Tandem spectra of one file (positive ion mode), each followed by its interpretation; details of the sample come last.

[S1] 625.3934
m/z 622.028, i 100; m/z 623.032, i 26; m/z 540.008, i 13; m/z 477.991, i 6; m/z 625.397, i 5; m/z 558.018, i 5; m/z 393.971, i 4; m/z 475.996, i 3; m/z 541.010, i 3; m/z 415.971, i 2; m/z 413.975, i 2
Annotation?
Tentative composition C34H57O10+. The call may need more than this one scan. Some main peaks are unassigned, so the spectrum may be mixed. Elutes at 511 s.

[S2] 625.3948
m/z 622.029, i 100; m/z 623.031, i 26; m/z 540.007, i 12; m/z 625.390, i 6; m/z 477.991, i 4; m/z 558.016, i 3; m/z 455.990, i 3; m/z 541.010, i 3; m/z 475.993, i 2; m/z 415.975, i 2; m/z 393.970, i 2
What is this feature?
Tentative composition C34H57O10+. The call may need more than this one scan. Some main peaks are unassigned, so the spectrum may be mixed. Elutes at 517 s.

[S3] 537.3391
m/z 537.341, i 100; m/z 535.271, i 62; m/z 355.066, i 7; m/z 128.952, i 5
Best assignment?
Ion formula C28H50NaO8+; adduct and structure open. This ion alone may not settle the call. Elutes at 498 s.

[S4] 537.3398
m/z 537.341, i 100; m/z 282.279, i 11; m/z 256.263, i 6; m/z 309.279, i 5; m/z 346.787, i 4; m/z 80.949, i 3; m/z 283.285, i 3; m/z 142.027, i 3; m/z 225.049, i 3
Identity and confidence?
Ion formula C28H50NaO8+; adduct and structure open. This ion alone may not settle the call. Elutes at 535 s.

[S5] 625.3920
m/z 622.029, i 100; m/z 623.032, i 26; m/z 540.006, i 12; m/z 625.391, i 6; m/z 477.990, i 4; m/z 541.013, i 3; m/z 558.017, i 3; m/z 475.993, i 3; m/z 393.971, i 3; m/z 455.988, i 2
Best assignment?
Tentative composition C34H57O10+. The call may need more than this one scan. Some main peaks are unassigned, so the spectrum may be mixed. Elutes at 522 s.

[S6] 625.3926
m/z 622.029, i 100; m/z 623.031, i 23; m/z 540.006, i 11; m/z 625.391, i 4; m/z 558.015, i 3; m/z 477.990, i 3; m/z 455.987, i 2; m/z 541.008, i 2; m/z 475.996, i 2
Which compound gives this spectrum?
Tentative composition C34H57O10+. The call may need more than this one scan. Some main peaks are unassigned, so the spectrum may be mixed. Elutes at 503 s.

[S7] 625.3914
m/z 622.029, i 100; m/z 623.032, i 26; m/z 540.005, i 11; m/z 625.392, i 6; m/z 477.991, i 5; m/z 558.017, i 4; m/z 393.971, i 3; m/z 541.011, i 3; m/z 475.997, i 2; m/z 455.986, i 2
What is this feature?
Tentative composition C34H57O10+. The call may need more than this one scan. Some main peaks are unassigned, so the spectrum may be mixed. Elutes at 521 s.

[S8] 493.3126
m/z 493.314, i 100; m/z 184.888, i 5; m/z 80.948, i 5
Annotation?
Tentative composition C26H46NaO7+. This ion alone may not settle the call. Elutes at 539 s.

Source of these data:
Species: Homo sapiens
Mass spectrometer: maXis
Preparation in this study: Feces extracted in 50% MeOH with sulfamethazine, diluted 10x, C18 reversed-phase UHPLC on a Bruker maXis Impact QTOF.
Extract: 50% methanol
Treatment: with buffer
Method: C18 RP-UHPLC, Bruker maXis Impact
Material: feces
Clinical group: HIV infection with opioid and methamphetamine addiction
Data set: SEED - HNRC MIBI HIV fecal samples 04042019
